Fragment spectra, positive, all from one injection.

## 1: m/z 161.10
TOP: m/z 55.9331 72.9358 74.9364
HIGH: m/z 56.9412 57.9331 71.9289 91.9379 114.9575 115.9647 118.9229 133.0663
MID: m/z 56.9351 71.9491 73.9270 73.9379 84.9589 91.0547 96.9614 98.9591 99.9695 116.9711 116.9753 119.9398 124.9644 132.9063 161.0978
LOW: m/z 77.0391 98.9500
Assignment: Reads as inorganic or metal-containing ion. (p = 0.80). tR 1180 s.

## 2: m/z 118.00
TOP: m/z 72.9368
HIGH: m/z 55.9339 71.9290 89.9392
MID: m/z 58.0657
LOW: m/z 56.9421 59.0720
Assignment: Reads as inorganic or metal-containing ion. (p = 0.80). tR 1180 s.

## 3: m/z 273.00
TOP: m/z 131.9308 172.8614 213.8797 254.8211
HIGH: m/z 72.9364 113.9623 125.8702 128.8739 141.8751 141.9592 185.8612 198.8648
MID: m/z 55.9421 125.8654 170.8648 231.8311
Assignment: Reads as inorganic or metal-containing ion. This scan alone may not settle the call. (p = 0.78). tR 1181 s.

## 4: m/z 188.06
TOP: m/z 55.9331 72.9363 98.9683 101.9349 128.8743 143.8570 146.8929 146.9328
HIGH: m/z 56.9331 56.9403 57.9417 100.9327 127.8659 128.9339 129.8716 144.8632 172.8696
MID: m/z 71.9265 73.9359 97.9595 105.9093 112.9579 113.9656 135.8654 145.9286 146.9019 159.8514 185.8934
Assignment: Reads as inorganic or metal-containing ion. This scan alone may not settle the call. (p = 0.78). tR 1181 s.

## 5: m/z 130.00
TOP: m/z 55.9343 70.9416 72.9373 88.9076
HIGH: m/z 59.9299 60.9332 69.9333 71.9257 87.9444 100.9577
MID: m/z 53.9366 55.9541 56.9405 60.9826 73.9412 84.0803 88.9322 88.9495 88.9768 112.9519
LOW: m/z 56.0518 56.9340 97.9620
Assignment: Reads as inorganic or metal-containing ion. (p = 0.80). tR 1183 s.

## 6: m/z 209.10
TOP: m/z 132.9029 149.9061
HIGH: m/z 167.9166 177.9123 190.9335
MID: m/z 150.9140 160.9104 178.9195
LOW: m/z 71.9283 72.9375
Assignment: Reads as inorganic or metal-containing ion. (p = 0.80). tR 1183 s.

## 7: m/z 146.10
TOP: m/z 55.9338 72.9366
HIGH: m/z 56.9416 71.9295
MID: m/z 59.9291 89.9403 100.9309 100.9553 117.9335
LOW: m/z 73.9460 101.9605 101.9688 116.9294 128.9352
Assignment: Reads as inorganic or metal-containing ion. (p = 0.80). tR 1185 s.

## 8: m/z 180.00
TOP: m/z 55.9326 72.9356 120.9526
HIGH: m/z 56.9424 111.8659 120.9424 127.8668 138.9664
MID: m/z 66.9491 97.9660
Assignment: Reads as inorganic or metal-containing ion. (p = 0.80). tR 1186 s.

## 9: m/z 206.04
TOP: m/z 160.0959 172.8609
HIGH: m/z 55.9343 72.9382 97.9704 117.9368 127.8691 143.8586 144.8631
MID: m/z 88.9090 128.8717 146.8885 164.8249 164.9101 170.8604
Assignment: Reads as inorganic or metal-containing ion. This scan alone may not settle the call. (p = 0.78). tR 1187 s.

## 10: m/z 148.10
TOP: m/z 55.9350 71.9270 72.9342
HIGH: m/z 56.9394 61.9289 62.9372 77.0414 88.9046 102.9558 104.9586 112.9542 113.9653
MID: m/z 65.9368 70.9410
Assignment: Reads as inorganic or metal-containing ion. (p = 0.80). tR 1187 s.

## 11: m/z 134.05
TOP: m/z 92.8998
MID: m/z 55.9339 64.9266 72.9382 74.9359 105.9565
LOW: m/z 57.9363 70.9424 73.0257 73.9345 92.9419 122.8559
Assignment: Reads as inorganic or metal-containing ion. (p = 0.80). tR 1189 s.

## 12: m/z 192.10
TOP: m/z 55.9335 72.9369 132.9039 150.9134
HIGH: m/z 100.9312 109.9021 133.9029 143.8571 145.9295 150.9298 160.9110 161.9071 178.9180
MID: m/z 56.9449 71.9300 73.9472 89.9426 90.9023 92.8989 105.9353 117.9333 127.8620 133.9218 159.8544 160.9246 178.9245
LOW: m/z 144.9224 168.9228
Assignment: Reads as inorganic or metal-containing ion. (p = 0.80). tR 1190 s.

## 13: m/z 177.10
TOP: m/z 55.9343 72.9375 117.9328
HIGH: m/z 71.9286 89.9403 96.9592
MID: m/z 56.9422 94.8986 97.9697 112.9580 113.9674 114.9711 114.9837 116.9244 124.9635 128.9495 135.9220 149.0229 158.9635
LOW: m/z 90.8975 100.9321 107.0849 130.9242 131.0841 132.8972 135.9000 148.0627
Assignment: Reads as inorganic or metal-containing ion. (p = 0.80). tR 1193 s.

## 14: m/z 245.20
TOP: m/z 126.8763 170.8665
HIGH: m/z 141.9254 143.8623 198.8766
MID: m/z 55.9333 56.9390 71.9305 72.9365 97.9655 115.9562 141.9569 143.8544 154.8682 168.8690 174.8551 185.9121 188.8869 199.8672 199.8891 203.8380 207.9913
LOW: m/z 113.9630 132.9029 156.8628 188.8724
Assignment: Reads as inorganic or metal-containing ion. This scan alone may not settle the call. (p = 0.78). tR 1194 s.

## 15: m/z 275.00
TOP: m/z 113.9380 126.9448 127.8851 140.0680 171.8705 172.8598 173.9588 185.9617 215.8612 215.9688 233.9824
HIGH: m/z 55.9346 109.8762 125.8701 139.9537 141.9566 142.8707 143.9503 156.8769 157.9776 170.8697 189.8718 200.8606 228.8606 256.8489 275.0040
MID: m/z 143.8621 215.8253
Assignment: Reads as inorganic or metal-containing ion. This scan alone may not settle the call. (p = 0.78). tR 1194 s.

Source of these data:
Organism or sample type: Mus musculus
Acquired on: ABI Sciex 5600 TripleTOF
Preparation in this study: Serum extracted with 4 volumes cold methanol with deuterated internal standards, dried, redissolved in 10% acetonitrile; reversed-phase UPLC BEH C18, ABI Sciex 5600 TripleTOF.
Treatment: none (chow diet)
Material: serum
Genotype: wild type
This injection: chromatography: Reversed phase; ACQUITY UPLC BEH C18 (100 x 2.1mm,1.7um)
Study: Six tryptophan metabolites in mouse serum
